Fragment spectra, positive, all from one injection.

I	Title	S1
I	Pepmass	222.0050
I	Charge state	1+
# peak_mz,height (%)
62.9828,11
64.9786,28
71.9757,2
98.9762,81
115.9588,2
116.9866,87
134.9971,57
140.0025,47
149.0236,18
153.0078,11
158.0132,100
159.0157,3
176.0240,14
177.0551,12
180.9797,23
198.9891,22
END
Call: Reads as calcium adduct ion (CaC6H9NO4Na+). tR 13.1 min.

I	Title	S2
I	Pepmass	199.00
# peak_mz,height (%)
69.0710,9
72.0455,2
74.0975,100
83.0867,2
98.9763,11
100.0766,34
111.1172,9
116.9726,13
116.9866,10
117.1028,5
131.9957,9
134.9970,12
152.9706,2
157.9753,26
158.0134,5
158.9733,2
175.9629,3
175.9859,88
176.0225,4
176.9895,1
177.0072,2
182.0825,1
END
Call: Likely metal adduct ion. tR 13.1 min.

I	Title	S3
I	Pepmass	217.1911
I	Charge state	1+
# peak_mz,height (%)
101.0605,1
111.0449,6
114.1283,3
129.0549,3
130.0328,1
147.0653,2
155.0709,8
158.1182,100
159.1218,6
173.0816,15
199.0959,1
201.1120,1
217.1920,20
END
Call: Low-mass fragments fit 158.1182 C8H16NO2+. No formula scored well. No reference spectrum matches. tR 13.2 min.

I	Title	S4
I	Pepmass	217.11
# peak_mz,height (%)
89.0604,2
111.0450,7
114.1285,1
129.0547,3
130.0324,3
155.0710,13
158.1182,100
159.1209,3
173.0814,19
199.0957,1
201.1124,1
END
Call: Low-mass fragments fit 111.0450 C6H7O2+. No formula scored well. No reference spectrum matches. tR 13.3 min.

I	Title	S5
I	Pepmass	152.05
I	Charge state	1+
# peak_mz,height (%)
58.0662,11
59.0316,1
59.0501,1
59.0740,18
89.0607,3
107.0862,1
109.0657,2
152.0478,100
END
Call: Low-mass fragments fit 89.0607 C4H9O2+. Often a marker: 89.0607 (polyethylene glycol unit); isomers are possible. No formula scored well. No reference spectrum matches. tR 13.5 min.

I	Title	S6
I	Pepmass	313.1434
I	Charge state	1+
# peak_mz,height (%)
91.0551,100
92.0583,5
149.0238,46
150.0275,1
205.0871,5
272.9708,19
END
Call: Low-mass fragments fit 91.0551 C7H7+. Often a marker: 91.0551 (benzyl or tropylium); isomers are possible. No formula scored well. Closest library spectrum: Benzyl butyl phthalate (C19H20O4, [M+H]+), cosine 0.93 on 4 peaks; too weak to name it. tR 13.6 min.

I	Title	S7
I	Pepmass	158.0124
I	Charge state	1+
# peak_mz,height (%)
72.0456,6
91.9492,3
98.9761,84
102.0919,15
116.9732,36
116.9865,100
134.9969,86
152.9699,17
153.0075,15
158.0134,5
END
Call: Likely inorganic or metal-containing ion. tR 13.6 min.

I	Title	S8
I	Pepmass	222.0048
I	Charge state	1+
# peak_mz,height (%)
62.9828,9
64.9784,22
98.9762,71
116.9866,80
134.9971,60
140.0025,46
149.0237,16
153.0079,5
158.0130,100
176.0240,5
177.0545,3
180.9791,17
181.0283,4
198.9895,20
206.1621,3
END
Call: Reads as calcium adduct ion (CaC6H9NO4Na+). tR 13.6 min.

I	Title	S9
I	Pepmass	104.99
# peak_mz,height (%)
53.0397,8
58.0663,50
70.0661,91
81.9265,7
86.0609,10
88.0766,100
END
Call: No formula scored well. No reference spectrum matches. tR 13.6 min.

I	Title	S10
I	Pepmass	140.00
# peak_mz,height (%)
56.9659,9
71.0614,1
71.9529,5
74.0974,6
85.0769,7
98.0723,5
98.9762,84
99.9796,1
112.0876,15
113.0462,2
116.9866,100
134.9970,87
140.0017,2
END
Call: Likely inorganic or metal-containing ion. tR 13.7 min.

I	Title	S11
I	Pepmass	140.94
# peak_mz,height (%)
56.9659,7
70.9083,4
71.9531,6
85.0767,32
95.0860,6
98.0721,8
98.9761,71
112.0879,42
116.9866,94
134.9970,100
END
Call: No formula scored well. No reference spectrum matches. tR 13.8 min.

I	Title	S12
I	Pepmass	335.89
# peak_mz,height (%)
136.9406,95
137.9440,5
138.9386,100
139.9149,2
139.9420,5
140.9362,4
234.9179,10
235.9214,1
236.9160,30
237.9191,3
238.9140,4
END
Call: Likely inorganic or metal-containing ion. tR 13.9 min.

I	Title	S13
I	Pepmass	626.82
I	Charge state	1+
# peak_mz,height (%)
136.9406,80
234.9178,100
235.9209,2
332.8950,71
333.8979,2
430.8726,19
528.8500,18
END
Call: Likely inorganic or metal-containing ion. tR 13.9 min.

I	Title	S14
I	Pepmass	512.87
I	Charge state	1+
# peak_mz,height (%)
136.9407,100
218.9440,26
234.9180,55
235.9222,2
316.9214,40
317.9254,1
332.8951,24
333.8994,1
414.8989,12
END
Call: Likely inorganic or metal-containing ion. tR 14.3 min.

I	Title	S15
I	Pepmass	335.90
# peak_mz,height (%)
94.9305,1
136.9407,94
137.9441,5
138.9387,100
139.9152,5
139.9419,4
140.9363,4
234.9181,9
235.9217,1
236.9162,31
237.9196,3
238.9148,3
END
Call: Likely inorganic or metal-containing ion. tR 14.4 min.

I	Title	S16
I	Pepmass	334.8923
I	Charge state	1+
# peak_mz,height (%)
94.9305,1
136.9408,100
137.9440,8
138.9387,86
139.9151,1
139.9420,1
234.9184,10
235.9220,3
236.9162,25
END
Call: Likely inorganic or metal-containing ion. tR 14.4 min.

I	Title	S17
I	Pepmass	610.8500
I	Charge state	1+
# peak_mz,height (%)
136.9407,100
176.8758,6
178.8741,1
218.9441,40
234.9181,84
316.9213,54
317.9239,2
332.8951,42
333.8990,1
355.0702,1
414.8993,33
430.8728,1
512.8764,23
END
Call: Likely inorganic or metal-containing ion. tR 14.5 min.

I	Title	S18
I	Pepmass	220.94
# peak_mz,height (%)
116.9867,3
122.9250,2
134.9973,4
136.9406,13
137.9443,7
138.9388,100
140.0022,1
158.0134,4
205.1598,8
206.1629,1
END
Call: Likely inorganic or metal-containing ion. tR 14.6 min.

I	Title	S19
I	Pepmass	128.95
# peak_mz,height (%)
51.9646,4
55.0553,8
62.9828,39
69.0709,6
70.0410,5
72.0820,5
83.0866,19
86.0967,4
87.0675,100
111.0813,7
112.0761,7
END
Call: No formula scored well. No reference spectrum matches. tR 14.8 min.

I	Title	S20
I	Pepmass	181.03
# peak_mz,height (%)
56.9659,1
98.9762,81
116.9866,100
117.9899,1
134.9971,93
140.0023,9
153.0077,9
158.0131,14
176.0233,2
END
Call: Reads as calcium adduct ion (CaC9H10Na+). tR 14.8 min.

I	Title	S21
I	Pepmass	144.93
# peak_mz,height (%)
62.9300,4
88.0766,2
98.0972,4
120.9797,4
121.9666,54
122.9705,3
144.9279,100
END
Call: Likely inorganic or metal-containing ion. tR 15.0 min.

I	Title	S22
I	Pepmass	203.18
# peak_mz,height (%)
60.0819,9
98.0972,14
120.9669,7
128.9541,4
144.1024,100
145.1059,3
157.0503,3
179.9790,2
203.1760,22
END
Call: No formula scored well. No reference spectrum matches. tR 15.1 min.

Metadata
Species: Avena barbata
Mass spectrometer: Q Exactive
Preparation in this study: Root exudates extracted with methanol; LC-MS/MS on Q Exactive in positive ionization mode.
Extract: methanol
Setting: hydroponic culture
Method: positive mode, MS/MS, Q Exactive
Time: 12 weeks
Material: root exudate
Data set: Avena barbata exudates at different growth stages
Tags: Plant exudates, LCMS, Avena
MassIVE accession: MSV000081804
